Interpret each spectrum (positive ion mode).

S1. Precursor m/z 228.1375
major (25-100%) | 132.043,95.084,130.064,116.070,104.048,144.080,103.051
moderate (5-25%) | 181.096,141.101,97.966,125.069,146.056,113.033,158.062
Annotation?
Likely formula C15H17NO ([M+H]+, ion C15H18NO+). Estimated probability 0.74. RT = 97 s.
Annotated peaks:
95.084 = C7H11+
104.048 = C7H6N+
130.064 = C9H8N+
132.043 = C8H6NO+
144.080 = C10H10N+

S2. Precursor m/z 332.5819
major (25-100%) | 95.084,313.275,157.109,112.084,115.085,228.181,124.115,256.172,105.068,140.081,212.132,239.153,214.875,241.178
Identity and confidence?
Fragments with one fitting formula: 115.085 C5H11N2O+. RT = 97 s

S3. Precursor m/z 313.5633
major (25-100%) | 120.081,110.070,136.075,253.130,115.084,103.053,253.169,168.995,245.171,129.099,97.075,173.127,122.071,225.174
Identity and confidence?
Fragments with one fitting formula: 97.075 C5H9N2+. RT = 223 s

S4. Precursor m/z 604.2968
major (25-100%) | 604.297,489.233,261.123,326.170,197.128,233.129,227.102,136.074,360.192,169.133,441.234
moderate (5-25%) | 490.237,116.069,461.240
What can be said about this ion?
[M+H]+ of C29H41N5O9; probably beta-casochemotide-1, CC(C)C(NC(=O)C1CCCN1C(=O)C(N)Cc1ccc(O)cc1)C(=O)NC(CCC(=O)O)C(=O)N1CCCC1C(=O)O or a near isomer. Estimated probability 0.74. RT = 243 s.
Annotated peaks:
116.069 = C5H10NO2+
136.074 = C8H10NO+
169.133 = C9H17N2O+
197.128 = C10H17N2O2+
489.233 = C24H33N4O7+
604.297 = C29H42N5O9+ (precursor)
Chance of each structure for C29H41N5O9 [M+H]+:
beta-casochemotide-1, CC(C)C(NC(=O)C1CCCN1C(=O)C(N)Cc1ccc(O)cc1)C(=O)NC(CCC(=O)O)C(=O)N1CCCC1C(=O)O: 0.74
other: 0.26

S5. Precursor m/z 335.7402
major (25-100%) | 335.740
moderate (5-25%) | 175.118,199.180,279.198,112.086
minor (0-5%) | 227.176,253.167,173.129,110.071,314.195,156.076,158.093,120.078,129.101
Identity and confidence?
Unknown. RT = 253 s

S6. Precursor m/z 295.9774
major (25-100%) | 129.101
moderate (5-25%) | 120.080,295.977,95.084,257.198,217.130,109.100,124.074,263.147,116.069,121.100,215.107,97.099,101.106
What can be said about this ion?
Unassigned. RT = 297 s

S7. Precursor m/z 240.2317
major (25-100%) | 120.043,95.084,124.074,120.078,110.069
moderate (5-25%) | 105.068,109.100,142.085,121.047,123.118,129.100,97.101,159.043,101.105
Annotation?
Best ion formula, uncertain: C15H30NO+. This scan alone may not settle the call. RT = 310 s

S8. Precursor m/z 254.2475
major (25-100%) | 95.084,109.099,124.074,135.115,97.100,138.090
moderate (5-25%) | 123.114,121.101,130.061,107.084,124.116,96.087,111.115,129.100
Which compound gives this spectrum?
Best ion formula, uncertain: C16H32NO+. Estimated probability 0.57. RT = 331 s.
Annotated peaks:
95.084 = C7H11+
97.100 = C7H13+
107.084 = C8H11+
109.099 = C8H13+
111.115 = C8H15+
121.101 = C9H13+
123.114 = C9H15+
135.115 = C10H15+

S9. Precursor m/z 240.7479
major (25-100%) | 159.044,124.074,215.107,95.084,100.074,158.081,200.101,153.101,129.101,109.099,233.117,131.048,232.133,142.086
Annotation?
Unknown. RT = 332 s

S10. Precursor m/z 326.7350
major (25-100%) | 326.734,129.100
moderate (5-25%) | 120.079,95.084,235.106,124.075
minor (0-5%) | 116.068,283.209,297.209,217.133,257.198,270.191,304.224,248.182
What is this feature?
Fragments with one fitting formula: 116.068 C5H10NO2+. RT = 345 s

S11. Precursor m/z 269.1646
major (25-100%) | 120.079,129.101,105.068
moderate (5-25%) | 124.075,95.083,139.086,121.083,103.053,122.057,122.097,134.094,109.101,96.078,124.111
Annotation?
Likely formula C17H20N2O ([M+H]+, ion C17H21N2O+). This scan alone may not settle the call. Estimated probability 0.83. RT = 347 s.
Annotated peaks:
95.083 = C7H11+
96.078 = C6H10N+
103.053 = C8H7+
105.068 = C8H9+
109.101 = C8H13+
120.079 = C8H10N+
122.097 = C8H12N+
124.075 = C7H10NO+
124.111 = C8H14N+
134.094 = C9H12N+
139.086 = C7H11N2O+
Chance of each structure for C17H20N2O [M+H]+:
2-amino-3-phenyl-N-(2-phenylethyl)propanamide, NC(Cc1ccccc1)C(=O)NCCc1ccccc1 (in silico): 0.11
other: 0.89

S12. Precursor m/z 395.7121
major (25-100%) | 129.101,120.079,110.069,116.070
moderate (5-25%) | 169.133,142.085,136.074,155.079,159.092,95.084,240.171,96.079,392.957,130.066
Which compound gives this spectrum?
Fragments with one fitting formula: 116.070 C5H10NO2+. RT = 349 s

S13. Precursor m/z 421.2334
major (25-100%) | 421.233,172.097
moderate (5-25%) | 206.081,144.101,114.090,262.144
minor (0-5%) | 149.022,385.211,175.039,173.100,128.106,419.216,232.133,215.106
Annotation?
Best ion formula, uncertain: C22H33N2O6+. Estimated probability 0.57. RT = 364 s.
Annotated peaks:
114.090 = C6H12NO+
128.106 = C7H14NO+
144.101 = C7H14NO2+
149.022 = C8H5O3+
172.097 = C8H14NO3+
175.039 = C10H7O3+
206.081 = C11H12NO3+
215.106 = C14H15O2+
232.133 = C14H18NO2+
262.144 = C15H20NO3+
385.211 = C22H29N2O4+
421.233 = C22H33N2O6+ (precursor)

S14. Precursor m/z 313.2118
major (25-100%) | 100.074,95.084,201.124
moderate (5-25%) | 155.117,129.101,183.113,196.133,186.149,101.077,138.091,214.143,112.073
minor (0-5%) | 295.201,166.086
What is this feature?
Likely formula C16H28N2O4 ([M+H]+, ion C16H29N2O4+). Estimated probability 0.84. RT = 368 s.
Annotated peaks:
95.084 = C7H11+
100.074 = C5H10NO+
112.073 = C6H10NO+
138.091 = C8H12NO+
155.117 = C8H15N2O+
166.086 = C9H12NO2+
183.113 = C9H15N2O2+
186.149 = C10H20NO2+
196.133 = C11H18NO2+
214.143 = C11H20NO3+
295.201 = C16H27N2O3+

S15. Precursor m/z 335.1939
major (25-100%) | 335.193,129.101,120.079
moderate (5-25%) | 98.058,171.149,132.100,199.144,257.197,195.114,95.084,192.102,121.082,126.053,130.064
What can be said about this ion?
Likely formula C16H28N2O4 ([M+Na]+, ion C16H28N2NaO4+). This ion alone may not settle the call. Estimated probability 0.77. RT = 369 s.
Annotated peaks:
120.079 = C8H10N+
126.053 = C6H8NO2+
130.064 = C9H8N+
132.100 = C6H14NO2+
171.149 = C9H19N2O+
192.102 = C11H14NO2+
257.197 = C15H26N2Na+
335.193 = C16H28N2NaO4+ (precursor)

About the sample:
Species: Xenorhabdus
Acquired on: impact
Preparation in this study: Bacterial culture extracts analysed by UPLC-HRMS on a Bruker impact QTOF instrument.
Title: Xenorhabdus Photorhabdus GoetheUni
Tags: Xenorhabdus, Photorhabus
